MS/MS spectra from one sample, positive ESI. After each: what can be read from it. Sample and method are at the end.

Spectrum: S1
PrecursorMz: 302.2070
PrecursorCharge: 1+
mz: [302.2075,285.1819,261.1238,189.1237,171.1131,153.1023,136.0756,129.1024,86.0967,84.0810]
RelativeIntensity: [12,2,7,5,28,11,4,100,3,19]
ion: ["C14H28N3O4+ (precursor)",null,null,"C8H17N2O3+","C8H15N2O2+","C8H13N2O+","C8H10NO+","C6H13N2O+",null,"C5H10N+"]
Annotation: Ion C14H28N3O4+, likely [M+H]+ of C14H27N3O4; structure open. Class: Carboxylic acids and derivatives. Estimated probability 0.99. RT 84 s.
Possible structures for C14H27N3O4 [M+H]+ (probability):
CC(=O)NC(CCCCN)C(=O)NC(CC(C)C)C(=O)O (in silico): 0.08
CCC(C)C(NC(=O)C(CCCCN)NC(C)=O)C(=O)O (in silico): 0.03
something else: 0.89

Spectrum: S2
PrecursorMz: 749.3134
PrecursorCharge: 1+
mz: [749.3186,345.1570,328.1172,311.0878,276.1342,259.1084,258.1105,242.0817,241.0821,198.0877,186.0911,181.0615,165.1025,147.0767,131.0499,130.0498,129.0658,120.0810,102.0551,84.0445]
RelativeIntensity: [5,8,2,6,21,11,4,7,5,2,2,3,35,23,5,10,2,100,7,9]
ion: ["C32H45N8O13+ (precursor)",null,null,null,"C14H18N3O3+","C14H15N2O3+",null,"C14H12NO3+",null,null,null,null,"C9H13N2O+","C5H11N2O3+","C9H7O+","C5H8NO3+",null,"C8H10N+","C4H8NO2+","C4H6NO+"]
Annotation: Ion formula probably C32H45N8O13+. Estimated probability 0.89. RT 84 s.

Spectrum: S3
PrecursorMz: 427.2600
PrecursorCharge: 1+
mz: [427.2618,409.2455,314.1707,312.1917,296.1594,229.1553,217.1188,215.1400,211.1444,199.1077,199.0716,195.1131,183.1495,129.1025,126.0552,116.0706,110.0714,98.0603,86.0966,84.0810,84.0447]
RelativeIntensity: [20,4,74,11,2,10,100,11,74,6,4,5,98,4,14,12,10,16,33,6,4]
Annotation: Low-mass fragments fit 116.0706 C5H10NO2+, 86.0966 C5H12N+, 84.0810 C5H10N+. Often a marker: 86.0966 (leucine or isoleucine immonium); isomers are possible. RT 85 s.

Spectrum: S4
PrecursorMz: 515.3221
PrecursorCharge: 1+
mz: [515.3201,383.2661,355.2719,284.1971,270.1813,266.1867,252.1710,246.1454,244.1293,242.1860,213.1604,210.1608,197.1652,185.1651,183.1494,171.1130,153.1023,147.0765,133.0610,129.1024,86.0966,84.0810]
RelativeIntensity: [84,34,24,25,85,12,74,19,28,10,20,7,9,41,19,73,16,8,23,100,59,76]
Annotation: Ranked ion formulas (unconfirmed): C28H43N4O5+ (100% of fragment height). Low-mass fragments fit 147.0765 C5H11N2O3+, 86.0966 C5H12N+, 84.0810 C5H10N+. Often a marker: 86.0966 (leucine or isoleucine immonium), 84.0810 (lysine or pipecolate immonium); isomers are possible. RT 85 s.

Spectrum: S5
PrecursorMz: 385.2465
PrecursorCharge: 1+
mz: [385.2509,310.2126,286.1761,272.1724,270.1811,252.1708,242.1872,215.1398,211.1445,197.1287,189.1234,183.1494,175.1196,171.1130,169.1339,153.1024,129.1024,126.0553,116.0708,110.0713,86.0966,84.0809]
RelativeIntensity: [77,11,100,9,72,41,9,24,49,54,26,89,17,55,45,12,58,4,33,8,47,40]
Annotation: Precursor loses C2H5NO2 to 310.2126. Low-mass fragments fit 116.0708 C5H10NO2+, 86.0966 C5H12N+, 84.0809 C5H10N+. Often a marker: 86.0966 (leucine or isoleucine immonium), 84.0809 (lysine or pipecolate immonium); isomers are possible. RT 86 s.

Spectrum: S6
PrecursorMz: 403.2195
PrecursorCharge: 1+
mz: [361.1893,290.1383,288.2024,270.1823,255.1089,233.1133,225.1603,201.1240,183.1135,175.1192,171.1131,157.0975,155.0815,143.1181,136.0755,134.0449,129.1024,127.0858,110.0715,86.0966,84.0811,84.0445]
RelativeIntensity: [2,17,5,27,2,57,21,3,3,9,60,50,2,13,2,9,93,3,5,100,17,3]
ion: [null,"C16H20NO4+",null,"C13H24N3O3+",null,"C9H17N2O5+","C12H21N2O2+",null,null,"C6H15N4O2+","C8H15N2O2+","C7H13N2O2+",null,"C7H15N2O+",null,"C4H8NO4+","C6H13N2O+",null,"C5H8N3+","C5H12N+","C5H10N+",null]
Annotation: Ion formula probably C17H31N4O7+. The call may need more than this one scan. Estimated probability 0.73. RT 86 s.

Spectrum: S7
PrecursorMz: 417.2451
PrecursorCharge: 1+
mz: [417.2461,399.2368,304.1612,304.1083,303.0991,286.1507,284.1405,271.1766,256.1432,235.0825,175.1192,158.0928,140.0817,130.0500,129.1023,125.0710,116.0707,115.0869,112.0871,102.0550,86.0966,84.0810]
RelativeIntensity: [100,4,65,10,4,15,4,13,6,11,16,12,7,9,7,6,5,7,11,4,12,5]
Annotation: Ranked ion formulas (unconfirmed): C17H33N6O6+ (86% of fragment height). Low-mass fragments fit 130.0500 C5H8NO3+, 116.0707 C5H10NO2+, 115.0869 C5H11N2O+, 102.0550 C4H8NO2+, 86.0966 C5H12N+, 84.0810 C5H10N+. Often a marker: 86.0966 (leucine or isoleucine immonium); isomers are possible. RT 87 s.

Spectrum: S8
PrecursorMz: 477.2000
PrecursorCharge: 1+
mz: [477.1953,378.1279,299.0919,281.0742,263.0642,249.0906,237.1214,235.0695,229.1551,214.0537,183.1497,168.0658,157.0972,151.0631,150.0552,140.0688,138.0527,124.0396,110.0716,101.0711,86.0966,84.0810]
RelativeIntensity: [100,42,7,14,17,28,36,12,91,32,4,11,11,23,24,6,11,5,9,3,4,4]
ion: ["C20H30N4NaO8+ (precursor)",null,"C17H15O5+",null,null,null,"C10H18N2NaO3+","C9H12N2NaO4+",null,null,"C10H19N2O+","C8H10NO3+","C7H13N2O2+","C8H9NO2+•","C8H8NO2+","C5H11NNaO2+","C5H9NNaO2+","C6H6NO2+","C5H8N3+",null,"C5H12N+","C5H10N+"]
Annotation: Ion C20H30N4NaO8+, likely [M+Na]+ of C20H30N4O8; structure open. This scan alone may not settle the call. Estimated probability 0.76. RT 88 s.
Possible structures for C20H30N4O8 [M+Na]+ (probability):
CC(C)C(NC(=O)C1CCCN1C(=O)C(CCC(=O)O)NC(=O)C1CCC(=O)N1)C(=O)O (in silico): 0.15
something else: 0.85

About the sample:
Source: Bacillus subtilis
Acquired on: Q Exactive
Medium: LB
Title: Bacilus subtilis fungus interaction II
